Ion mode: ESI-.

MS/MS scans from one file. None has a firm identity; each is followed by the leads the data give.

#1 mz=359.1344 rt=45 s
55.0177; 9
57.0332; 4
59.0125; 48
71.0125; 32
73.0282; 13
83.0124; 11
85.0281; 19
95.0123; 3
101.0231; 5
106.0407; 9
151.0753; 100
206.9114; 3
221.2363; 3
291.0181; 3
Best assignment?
Ion formula C16H23O9-; adduct and structure open.

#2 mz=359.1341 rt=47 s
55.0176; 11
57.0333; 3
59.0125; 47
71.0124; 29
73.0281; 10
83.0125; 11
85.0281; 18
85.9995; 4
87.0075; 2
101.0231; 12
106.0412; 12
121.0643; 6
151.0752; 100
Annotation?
Ion formula C16H23O9-; adduct and structure open.

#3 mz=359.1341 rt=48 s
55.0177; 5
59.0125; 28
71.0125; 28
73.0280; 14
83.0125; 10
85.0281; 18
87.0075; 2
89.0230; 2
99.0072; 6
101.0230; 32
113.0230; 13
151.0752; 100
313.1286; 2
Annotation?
Ion formula C16H23O9-; adduct and structure open.

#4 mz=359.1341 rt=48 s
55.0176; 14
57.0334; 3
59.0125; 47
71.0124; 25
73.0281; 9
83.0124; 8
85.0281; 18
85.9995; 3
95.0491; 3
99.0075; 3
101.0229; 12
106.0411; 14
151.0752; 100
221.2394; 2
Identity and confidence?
Ion formula C16H23O9-; adduct and structure open.

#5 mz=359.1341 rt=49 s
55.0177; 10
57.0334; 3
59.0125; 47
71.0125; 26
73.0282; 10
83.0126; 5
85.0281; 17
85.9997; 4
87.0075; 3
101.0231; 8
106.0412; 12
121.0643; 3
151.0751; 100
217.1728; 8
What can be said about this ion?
Ion formula C16H23O9-; adduct and structure open.

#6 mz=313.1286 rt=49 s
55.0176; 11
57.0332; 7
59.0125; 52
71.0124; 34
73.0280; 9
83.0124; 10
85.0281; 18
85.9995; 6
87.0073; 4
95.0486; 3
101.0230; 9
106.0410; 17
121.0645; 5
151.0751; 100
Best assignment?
Ion formula C15H21O7-; adduct and structure open.

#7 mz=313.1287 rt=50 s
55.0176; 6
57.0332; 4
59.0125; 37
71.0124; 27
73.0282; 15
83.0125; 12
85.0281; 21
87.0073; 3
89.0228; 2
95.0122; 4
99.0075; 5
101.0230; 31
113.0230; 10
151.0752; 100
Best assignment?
Ion formula C15H21O7-; adduct and structure open.

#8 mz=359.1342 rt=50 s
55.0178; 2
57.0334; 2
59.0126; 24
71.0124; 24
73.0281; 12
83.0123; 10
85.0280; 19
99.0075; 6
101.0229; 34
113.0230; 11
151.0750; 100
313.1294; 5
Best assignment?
Ion formula C16H23O9-; adduct and structure open.

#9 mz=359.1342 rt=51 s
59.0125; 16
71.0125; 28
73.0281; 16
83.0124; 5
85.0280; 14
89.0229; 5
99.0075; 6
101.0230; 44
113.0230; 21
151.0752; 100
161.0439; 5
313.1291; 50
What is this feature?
Ion formula C16H23O9-; adduct and structure open.

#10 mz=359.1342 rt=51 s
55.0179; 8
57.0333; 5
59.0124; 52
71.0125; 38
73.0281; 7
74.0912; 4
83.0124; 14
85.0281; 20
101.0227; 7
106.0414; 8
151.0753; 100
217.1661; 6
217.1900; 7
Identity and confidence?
Ion formula C16H23O9-; adduct and structure open.

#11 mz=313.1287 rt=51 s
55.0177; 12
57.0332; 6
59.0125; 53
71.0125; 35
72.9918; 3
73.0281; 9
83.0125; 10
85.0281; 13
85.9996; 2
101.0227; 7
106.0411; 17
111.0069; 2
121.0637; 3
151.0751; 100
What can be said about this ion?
Ion formula C15H21O7-; adduct and structure open.

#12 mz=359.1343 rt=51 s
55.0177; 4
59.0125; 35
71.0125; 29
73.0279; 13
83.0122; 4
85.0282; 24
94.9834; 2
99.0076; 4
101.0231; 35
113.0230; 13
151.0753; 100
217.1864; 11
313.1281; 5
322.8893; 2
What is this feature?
Ion formula C16H23O9-; adduct and structure open.

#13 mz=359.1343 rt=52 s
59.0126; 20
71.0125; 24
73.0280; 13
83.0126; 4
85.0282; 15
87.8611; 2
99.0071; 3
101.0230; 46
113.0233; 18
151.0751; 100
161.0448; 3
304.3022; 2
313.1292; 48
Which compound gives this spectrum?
Ion formula C16H23O9-; adduct and structure open.

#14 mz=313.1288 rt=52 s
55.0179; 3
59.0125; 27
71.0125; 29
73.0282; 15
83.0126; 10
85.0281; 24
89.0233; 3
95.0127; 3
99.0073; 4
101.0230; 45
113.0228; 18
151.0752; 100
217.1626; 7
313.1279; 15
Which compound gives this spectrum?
Ion formula C15H21O7-; adduct and structure open.

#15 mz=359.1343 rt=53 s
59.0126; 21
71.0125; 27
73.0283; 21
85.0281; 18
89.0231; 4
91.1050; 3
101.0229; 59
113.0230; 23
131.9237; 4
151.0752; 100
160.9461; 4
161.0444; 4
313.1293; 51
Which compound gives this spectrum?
Ion formula C16H23O9-; adduct and structure open.
